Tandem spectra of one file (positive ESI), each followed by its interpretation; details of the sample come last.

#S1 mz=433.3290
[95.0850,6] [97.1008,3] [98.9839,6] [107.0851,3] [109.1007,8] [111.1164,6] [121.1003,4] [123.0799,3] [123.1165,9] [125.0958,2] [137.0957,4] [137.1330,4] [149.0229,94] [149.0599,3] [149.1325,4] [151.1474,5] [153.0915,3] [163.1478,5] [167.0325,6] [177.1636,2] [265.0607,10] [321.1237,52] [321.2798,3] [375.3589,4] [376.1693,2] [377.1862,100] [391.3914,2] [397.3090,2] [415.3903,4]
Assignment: Likely formula C27H44O4 ([M+H]+, ion C27H45O4+). Much of the strong signal is not assigned to this ion. Observed at 39.0 min.

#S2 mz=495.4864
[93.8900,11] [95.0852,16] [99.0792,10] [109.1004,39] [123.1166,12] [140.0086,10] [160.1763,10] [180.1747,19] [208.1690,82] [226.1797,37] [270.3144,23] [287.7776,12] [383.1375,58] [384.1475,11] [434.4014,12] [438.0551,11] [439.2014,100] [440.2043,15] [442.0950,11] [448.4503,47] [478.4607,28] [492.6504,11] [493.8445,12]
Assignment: Composition C31H63N2O2+; not identified further. (p = 0.98). Observed at 39.3 min.
Peak assignments: m/z 478.4607 C31H60NO2+; m/z 448.4503 C30H58NO+; m/z 270.3144 C18H40N+; m/z 226.1797 C13H24NO2+; m/z 208.1690 C13H22NO+; m/z 180.1747 C12H22N+; m/z 123.1166 C9H15+; m/z 109.1004 C8H13+; m/z 99.0792 C6H11O+; m/z 95.0852 C7H11+

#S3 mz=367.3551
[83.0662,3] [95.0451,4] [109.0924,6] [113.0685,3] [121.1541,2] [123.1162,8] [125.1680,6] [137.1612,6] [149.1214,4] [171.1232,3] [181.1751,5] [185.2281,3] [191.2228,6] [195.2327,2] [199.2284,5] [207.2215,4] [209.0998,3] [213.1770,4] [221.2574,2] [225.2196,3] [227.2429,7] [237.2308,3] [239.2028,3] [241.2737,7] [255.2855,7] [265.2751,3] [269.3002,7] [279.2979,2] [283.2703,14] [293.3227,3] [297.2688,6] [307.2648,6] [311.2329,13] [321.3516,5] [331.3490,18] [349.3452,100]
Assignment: Tentatively the lipid FA 24:1 (C24H46O2, [M+H]+). (p = 0.56). Observed at 38.4 min.
Peak assignments: m/z 349.3452 C24H45O+; m/z 321.3516 C23H45+; m/z 123.1162 C9H15+

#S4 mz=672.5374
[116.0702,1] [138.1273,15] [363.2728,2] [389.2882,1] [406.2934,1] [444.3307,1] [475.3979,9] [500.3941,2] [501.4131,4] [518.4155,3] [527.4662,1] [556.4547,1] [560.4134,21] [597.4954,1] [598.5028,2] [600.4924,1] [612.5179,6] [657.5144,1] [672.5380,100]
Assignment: Ion formula probably C38H74NO8+. A better scan would help confirm this. (p = 0.74). Observed at 39.1 min.
Peak assignments: m/z 672.5380 precursor; m/z 612.5179 C36H70NO6+; m/z 598.5028 C35H68NO6+; m/z 560.4134 C30H58NO8+; m/z 556.4547 C32H62NO6+; m/z 527.4662 C32H63O5+; m/z 501.4131 C29H57O6+; m/z 500.3941 C28H54NO6+; m/z 475.3979 C27H55O6+; m/z 389.2882 C21H41O6+; m/z 363.2728 C19H39O6+; m/z 138.1273 C9H16N+; m/z 116.0702 C5H10NO2+

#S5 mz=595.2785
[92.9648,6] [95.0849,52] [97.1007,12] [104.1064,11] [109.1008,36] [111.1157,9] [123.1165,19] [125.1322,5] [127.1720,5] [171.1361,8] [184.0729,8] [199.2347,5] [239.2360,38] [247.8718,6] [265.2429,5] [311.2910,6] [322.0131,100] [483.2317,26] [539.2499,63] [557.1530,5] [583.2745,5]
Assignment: Small ions: 125.1322 C9H17+, 123.1165 C9H15+, 109.1008 C8H13+, 104.1064 C5H14NO+, 97.1007 C7H13+, 95.0849 C7H11+. Observed at 38.5 min.

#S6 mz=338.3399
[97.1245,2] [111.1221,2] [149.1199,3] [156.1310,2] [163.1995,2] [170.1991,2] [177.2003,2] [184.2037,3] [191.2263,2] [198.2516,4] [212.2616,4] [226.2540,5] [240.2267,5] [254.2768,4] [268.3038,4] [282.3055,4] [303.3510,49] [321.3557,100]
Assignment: Composition C22H44NO+; not identified further. A better scan would help confirm this. Much of the strong signal is not assigned to this ion. Observed at 38.6 min.

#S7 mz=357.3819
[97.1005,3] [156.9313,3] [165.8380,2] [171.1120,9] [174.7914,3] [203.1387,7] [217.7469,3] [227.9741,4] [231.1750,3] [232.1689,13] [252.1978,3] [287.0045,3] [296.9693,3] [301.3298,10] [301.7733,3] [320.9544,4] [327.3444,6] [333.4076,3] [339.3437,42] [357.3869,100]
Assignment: Small ions: 97.1005 C7H13+. Observed at 39.5 min.

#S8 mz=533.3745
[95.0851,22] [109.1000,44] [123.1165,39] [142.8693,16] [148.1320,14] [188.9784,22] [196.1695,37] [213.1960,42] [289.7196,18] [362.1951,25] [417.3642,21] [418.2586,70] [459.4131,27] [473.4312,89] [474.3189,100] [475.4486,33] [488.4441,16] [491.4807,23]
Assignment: Small ions: 123.1165 C9H15+, 95.0851 C7H11+. Observed at 38.1 min.

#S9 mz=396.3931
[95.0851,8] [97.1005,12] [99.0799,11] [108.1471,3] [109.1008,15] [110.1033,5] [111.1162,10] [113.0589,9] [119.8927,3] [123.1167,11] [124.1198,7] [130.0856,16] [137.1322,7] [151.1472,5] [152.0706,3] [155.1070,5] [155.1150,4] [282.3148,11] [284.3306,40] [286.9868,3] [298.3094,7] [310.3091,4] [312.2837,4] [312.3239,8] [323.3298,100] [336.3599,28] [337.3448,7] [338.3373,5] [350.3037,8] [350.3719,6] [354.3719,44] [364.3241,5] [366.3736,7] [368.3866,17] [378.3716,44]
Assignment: Small ions: 137.1322 C10H17+, 130.0856 C6H12NO2+, 123.1167 C9H15+, 111.1162 C8H15+, 109.1008 C8H13+, 99.0799 C6H11O+, 97.1005 C7H13+, 95.0851 C7H11+. Observed at 38.8 min.

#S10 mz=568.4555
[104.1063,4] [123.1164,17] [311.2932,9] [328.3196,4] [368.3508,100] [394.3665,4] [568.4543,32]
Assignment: Likely formula C33H61NO6 ([M+H]+, ion C33H62NO6+). (p = 0.82). Observed at 39.4 min.
Candidates for C33H61NO6 [M+H]+, with the chance of each: CCCCCCCCCCCCCCCCCC(=O)OCCN1C(C)(C)CC(OC(=O)CCC(=O)O)CC1(C)C (in silico) 0.21; not listed 0.79
Peak assignments: m/z 568.4543 precursor; m/z 394.3665 C25H48NO2+; m/z 368.3508 C23H46NO2+; m/z 311.2932 C20H39O2+; m/z 123.1164 C9H15+; m/z 104.1063 C5H14NO+

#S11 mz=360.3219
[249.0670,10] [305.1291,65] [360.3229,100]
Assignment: Composition C22H43NNaO+; not identified further. This ion alone may not settle the call. Observed at 37.8 min.

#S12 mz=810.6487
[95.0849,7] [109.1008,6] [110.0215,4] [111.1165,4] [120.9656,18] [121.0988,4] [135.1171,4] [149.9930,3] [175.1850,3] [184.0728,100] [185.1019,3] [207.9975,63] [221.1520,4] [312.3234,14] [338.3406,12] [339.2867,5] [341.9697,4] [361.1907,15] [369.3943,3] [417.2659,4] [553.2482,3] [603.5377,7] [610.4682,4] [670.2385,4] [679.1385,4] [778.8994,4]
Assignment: Small ions: 109.1008 C8H13+, 95.0849 C7H11+. Observed at 38.3 min.

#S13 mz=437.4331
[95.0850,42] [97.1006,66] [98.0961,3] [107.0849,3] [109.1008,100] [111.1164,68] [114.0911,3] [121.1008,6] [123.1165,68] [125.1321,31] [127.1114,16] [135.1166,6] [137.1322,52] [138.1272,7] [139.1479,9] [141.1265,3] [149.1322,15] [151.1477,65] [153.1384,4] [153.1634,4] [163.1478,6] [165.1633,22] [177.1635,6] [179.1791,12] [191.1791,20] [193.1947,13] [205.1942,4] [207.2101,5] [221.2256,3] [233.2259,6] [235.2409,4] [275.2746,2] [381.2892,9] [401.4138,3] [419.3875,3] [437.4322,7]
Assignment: Likely formula C29H56O2 ([M+H]+, ion C29H57O2+). (p = 0.86). Observed at 38.7 min.
Peak assignments: m/z 437.4322 precursor; m/z 233.2259 C17H29+; m/z 207.2101 C15H27+; m/z 205.1942 C15H25+; m/z 193.1947 C14H25+; m/z 191.1791 C14H23+; m/z 179.1791 C13H23+; m/z 177.1635 C13H21+; m/z 165.1633 C12H21+; m/z 163.1478 C12H19+; m/z 153.1634 C11H21+; m/z 151.1477 C11H19+; m/z 149.1322 C11H17+; m/z 139.1479 C10H19+; m/z 137.1322 C10H17+; m/z 135.1166 C10H15+; m/z 127.1114 C8H15O+; m/z 125.1321 C9H17+; m/z 123.1165 C9H15+; m/z 121.1008 C9H13+; m/z 111.1164 C8H15+; m/z 109.1008 C8H13+; m/z 97.1006 C7H13+; m/z 95.0850 C7H11+

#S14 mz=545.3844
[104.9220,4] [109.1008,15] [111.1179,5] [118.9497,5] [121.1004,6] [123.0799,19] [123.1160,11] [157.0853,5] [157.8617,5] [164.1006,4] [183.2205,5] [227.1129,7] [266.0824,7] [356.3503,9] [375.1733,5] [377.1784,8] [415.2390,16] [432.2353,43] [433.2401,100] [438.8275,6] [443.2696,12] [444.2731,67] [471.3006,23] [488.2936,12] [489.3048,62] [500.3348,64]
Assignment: Small ions: 123.1160 C9H15+, 123.0799 C8H11O+, 121.1004 C9H13+, 109.1008 C8H13+. Observed at 38.7 min.

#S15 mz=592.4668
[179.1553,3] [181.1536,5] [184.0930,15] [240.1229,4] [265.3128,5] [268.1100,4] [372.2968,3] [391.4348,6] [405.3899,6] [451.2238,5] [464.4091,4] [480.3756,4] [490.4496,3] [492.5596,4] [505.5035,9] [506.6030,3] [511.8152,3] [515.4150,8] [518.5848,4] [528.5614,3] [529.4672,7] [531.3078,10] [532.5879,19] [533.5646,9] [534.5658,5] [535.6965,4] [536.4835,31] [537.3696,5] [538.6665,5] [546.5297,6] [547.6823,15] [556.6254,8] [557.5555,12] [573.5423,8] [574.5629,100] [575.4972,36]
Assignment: Composition C32H67NO6P+; not identified further. A better scan would help confirm this. Observed at 39.3 min.

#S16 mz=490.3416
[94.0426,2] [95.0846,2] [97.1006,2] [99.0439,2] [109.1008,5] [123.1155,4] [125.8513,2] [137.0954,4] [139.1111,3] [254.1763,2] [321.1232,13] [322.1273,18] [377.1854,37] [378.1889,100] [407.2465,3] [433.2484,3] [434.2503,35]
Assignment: Ion formula probably C29H49NO3P+. This ion alone may not settle the call. Much of the strong signal is not assigned to this ion. Observed at 38.5 min.

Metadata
Organism or sample type: Homo sapiens
Acquired on: LTQ Orbitrap Velos
Preparation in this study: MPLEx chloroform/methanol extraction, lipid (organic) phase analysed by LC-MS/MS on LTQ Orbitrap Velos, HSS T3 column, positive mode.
Sample: material: primary human microvascular endothelial cells; extract: MPLEx chloroform phase (lipids); method: lipidomics, positive mode, HSS T3 column, LTQ Orbitrap Velos; treatment: icMERS-CoV infection; time: 24 h
Title: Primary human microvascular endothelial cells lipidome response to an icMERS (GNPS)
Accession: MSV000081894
